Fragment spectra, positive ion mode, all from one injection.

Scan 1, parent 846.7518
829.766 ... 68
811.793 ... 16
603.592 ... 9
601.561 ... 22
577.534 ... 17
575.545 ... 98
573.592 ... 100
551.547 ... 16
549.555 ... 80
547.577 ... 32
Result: Composition C53H100NO6+; not identified further. A better scan would help confirm this. RT 27.2 min.

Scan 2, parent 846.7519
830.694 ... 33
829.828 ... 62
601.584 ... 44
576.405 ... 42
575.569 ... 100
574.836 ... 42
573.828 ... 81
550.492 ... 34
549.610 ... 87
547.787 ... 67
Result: Ion formula probably C53H100NO6+. Some main peaks are unassigned, so the spectrum may be mixed. RT 27.0 min.

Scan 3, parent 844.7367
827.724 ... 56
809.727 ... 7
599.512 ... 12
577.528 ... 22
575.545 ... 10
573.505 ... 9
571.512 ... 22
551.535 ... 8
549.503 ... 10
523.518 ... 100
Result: Ion formula probably C53H98NO6+. RT 26.9 min.

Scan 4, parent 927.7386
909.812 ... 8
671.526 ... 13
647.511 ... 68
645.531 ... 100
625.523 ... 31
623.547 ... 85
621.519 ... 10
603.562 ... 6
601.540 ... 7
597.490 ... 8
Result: Composition C59H100NaO6+; not identified further. A better scan would help confirm this. RT 27.1 min.

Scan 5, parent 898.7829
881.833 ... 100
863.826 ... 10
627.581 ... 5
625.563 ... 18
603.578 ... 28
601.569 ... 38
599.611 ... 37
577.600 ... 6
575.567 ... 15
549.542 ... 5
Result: Ion formula probably C57H104NO6+. RT 27.3 min.

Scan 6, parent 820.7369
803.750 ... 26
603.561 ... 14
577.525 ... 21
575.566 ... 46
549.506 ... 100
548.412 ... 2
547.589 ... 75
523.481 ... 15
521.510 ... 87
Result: Composition C51H98NO6+; not identified further. A better scan would help confirm this. RT 27.0 min.

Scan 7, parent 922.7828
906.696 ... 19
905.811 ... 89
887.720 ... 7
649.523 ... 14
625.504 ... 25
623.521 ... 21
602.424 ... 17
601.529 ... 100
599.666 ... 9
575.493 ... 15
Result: Ion formula probably C59H104NO6+. RT 26.9 min.

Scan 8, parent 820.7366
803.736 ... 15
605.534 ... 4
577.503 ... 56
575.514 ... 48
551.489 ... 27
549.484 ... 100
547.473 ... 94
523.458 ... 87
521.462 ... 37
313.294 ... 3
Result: Composition C51H98NO6+; not identified further. Likely class: Glycerolipids. RT 27.2 min.
Peaks: 803.736: C51H97NO5+•; 547.473: C35H63O4+

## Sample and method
Source: Homo sapiens
Method: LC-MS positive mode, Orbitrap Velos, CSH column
Extract: modified Folch chloroform/methanol
Material: plasma
Dataset: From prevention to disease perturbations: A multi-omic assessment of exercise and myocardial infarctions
